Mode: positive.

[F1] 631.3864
80.055	22
83.086	4
85.102	6	C6H13+
87.045	29	C4H7O2+
89.060	100	C4H9O2+
90.063	5
97.102	7	C7H13+
102.068	24
113.060	3
117.091	8	C6H13O2+
124.081	16
125.096	8	C8H13O+
131.070	4	C6H11O3+
133.086	59
134.089	4
135.117	3
146.094	8
155.099	4
168.107	3
177.112	19	C8H17O4+
189.112	8	C9H17O4+
199.169	16	C12H23O2+
200.173	4
221.138	5	C10H21O5+
227.127	11	C12H19O4+
255.159	4	C14H23O4+
425.253	4
443.263	3
Annotation?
Ion C29H59O14+, likely [M+H]+ of C29H58O14; structure open. It comes off at 5.1 min.

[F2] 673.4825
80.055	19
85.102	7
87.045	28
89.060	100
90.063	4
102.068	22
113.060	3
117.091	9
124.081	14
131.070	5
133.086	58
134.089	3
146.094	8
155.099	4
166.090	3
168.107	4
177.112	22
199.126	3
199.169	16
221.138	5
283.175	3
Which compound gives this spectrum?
Fragments with one fitting formula: 117.091 C6H13O2+, 89.060 C4H9O2+, 87.045 C4H7O2+, 85.102 C6H13+. Formula: undetermined. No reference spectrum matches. It comes off at 5.1 min.

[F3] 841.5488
80.055	2
85.102	1	C6H13+
87.044	4	C4H7O2+
89.060	13	C4H9O2+
102.068	2
113.060	1	C6H9O2+
115.076	1	C6H11O2+
117.091	1	C6H13O2+
124.081	1
131.070	1	C6H11O3+
133.086	7
146.094	1
177.112	3	C8H17O4+
221.138	1	C10H21O5+
841.549	100	C40H82NaO16+ precursor
Which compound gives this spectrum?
Best ion formula, uncertain: C40H82NaO16+. Another ion of the same compound would help confirm this. It comes off at 5.2 min.

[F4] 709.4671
80.055	18
85.102	6	C6H13+
87.045	30	C4H7O2+
89.060	100	C4H9O2+
90.063	5
97.102	4
102.068	21
113.060	4	C6H9O2+
117.091	10	C6H13O2+
124.081	14
131.070	5	C6H11O3+
133.086	58
134.089	4
146.094	8
155.099	5
168.107	5
175.096	3
177.112	22	C8H17O4+
199.125	4
221.138	6	C10H21O5+
283.174	3
313.234	10	C16H34NaO4+
709.470	61	C34H70NaO13+ precursor
Identity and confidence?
Best ion formula, uncertain: C34H70NaO13+. Another ion of the same compound would help confirm this. It comes off at 5.3 min.

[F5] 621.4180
80.055	11
85.102	3	C6H13+
87.045	14	C4H7O2+
89.060	52	C4H9O2+
90.063	2
102.068	13
117.091	3	C6H13O2+
124.081	8
131.070	2	C6H11O3+
133.086	29
134.089	2
146.094	4
155.098	2
168.107	2
177.112	10	C8H17O4+
199.125	2
221.138	3	C10H21O5+
447.346	2
621.418	100	C30H62NaO11+ precursor
What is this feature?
Best ion formula, uncertain: C30H62NaO11+. Another ion of the same compound would help confirm this. It comes off at 5.3 min.

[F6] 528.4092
80.055	9
85.102	19	C6H13+
87.045	12	C4H7O2+
89.060	100	C4H9O2+
90.063	4
102.068	9
117.091	5	C6H13O2+
121.065	3
124.081	5
133.086	55
134.089	4
177.112	19	C8H17O4+
221.138	3
229.216	7	C14H29O2+
273.242	4
371.227	4
511.384	7	C26H55O9+
Best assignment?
Tentatively CCCCCCCCCCOCCOCCOCCOCCOCCOCCOCCOCCO or a related isomer (C26H54O9, [M+NH4]+). Class: Organooxygen compounds. It comes off at 5.3 min.
Structure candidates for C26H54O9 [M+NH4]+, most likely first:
  CCCCCCCCCCOCCOCCOCCOCCOCCOCCOCCOCCO (56%)
  none of these (44%)

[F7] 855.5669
80.055	3
85.102	1	C6H13+
87.045	6	C4H7O2+
89.060	16	C4H9O2+
90.064	1
102.068	2
113.060	1	C6H9O2+
117.091	2	C6H13O2+
124.081	2
131.070	1	C6H11O3+
133.086	9
146.094	1
155.098	1
177.112	3	C8H17O4+
199.125	1
221.138	1	C10H21O5+
447.346	1
457.292	1
855.564	100	C41H84NaO16+ precursor
Best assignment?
Best ion formula, uncertain: C41H84NaO16+. Another ion of the same compound would help confirm this. It comes off at 5.3 min.

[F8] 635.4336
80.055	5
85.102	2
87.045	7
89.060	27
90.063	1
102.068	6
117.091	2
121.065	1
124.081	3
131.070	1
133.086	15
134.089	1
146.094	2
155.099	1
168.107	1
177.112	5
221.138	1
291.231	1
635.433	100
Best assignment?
Fragments with one fitting formula: 117.091 C6H13O2+, 89.060 C4H9O2+, 87.045 C4H7O2+, 85.102 C6H13+. Formula: undetermined. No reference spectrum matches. It comes off at 5.4 min.

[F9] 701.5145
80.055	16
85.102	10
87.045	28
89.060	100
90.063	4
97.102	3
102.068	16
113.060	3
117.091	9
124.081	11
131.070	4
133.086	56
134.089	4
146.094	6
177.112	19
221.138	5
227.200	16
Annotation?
Fragments with one fitting formula: 117.091 C6H13O2+, 89.060 C4H9O2+, 87.045 C4H7O2+, 85.102 C6H13+. Formula: undetermined. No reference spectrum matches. It comes off at 5.4 min.

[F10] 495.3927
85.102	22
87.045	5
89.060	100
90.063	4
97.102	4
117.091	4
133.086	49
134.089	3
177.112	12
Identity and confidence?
Fragments with one fitting formula: 89.060 C4H9O2+, 87.045 C4H7O2+, 85.102 C6H13+. Formula: undetermined. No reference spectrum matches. It comes off at 5.5 min.

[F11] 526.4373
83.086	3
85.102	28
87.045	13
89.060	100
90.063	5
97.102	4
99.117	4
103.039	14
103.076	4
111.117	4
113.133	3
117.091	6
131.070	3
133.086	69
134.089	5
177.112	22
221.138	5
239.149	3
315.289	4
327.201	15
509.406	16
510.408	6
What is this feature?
Fragments with one fitting formula: 117.091 C6H13O2+, 103.039 C4H7O3+, 89.060 C4H9O2+, 87.045 C4H7O2+, 85.102 C6H13+. Formula: undetermined. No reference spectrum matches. It comes off at 5.5 min.

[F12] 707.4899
80.055	2
81.070	1	C6H9+
83.086	1	C6H11+
85.102	1	C6H13+
87.045	3	C4H7O2+
89.060	12	C4H9O2+
90.063	1
95.086	1	C7H11+
97.102	1	C7H13+
102.068	2
109.101	1	C8H13+
117.091	1	C6H13O2+
124.081	1
125.096	1	C8H13O+
131.070	1	C6H11O3+
133.086	7
146.094	1
177.112	2	C8H17O4+
221.138	1	C10H21O5+
227.127	1	C10H20NaO4+
707.491	100	C35H72NaO12+ precursor
Identity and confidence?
Ion C35H72NaO12+, likely [M+Na]+ of C35H72O12; structure open. Another ion of the same compound would help confirm this. It comes off at 5.5 min.

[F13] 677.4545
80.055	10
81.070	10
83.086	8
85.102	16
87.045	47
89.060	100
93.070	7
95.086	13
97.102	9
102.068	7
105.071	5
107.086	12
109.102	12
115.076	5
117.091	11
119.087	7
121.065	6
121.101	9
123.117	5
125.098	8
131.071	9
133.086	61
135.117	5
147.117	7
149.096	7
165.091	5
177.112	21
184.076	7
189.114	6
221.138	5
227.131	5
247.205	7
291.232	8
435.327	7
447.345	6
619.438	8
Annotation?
Fragments with one fitting formula: 149.096 C10H13O+, 147.117 C11H15+, 135.117 C10H15+, 131.071 C6H11O3+, 121.101 C9H13+, 121.065 C8H9O+, 117.091 C6H13O2+, 109.102 C8H13+, 107.086 C8H11+, 97.102 C7H13+, 95.086 C7H11+, 93.070 C7H9+, 89.060 C4H9O2+, 87.045 C4H7O2+, 85.102 C6H13+, 83.086 C6H11+, 81.070 C6H9+. Formula: undetermined. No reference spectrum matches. It comes off at 5.6 min.

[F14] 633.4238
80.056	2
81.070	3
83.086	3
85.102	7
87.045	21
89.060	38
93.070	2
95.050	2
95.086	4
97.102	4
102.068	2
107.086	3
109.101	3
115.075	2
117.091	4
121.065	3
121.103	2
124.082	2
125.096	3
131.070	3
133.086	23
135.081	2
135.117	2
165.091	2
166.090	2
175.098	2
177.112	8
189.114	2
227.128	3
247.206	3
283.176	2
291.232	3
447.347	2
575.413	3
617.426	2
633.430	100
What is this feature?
Fragments with one fitting formula: 131.070 C6H11O3+, 125.096 C8H13O+, 121.065 C8H9O+, 117.091 C6H13O2+, 109.101 C8H13+, 107.086 C8H11+, 97.102 C7H13+, 95.086 C7H11+, 93.070 C7H9+, 89.060 C4H9O2+, 87.045 C4H7O2+, 85.102 C6H13+, 83.086 C6H11+, 81.070 C6H9+. Formula: undetermined. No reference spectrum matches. It comes off at 5.6 min.

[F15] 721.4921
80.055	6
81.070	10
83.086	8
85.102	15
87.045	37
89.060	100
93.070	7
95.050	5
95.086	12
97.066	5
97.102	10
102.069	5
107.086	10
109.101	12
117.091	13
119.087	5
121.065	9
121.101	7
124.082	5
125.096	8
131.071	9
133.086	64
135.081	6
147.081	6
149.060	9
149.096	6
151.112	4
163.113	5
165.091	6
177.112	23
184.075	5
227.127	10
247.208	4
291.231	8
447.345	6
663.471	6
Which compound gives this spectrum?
Ion C37H70NO12+, likely [M+NH4]+ of C37H66O12; structure open. What was isolated is the M+1 isotope of that ion. It comes off at 5.6 min.

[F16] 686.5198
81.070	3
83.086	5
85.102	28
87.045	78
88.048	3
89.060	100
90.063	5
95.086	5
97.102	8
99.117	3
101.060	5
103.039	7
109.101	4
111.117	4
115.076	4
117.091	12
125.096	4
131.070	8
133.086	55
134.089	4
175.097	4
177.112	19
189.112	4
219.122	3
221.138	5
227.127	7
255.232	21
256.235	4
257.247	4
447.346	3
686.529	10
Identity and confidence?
Tentative formulas, best first: C38H72NO9+ (94% of fragment height). The first would be C38H71NO9 as [M+H]+. Under C38H72NO9+: assigned ions: 255.232 C16H31O2+, 227.127 C12H19O4+, 175.097 C8H15O4+, 131.070 C6H11O3+, 125.096 C8H13O+, 117.091 C6H13O2+, 111.117 C8H15+, 109.101 C8H13+, 103.039 C4H7O3+, 101.060 C5H9O2+, 97.102 C7H13+, 95.086 C7H11+, 87.045 C4H7O2+, 85.102 C6H13+, 83.086 C6H11+. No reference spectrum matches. It comes off at 5.7 min.

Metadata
Listed for the study as a whole: Homo sapiens, environmental samples
Mass spectrometer: Orbitrap (Q-Exactive)
Preparation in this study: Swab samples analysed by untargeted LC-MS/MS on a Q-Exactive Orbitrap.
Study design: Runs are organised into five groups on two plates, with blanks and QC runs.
Material: swab
Repository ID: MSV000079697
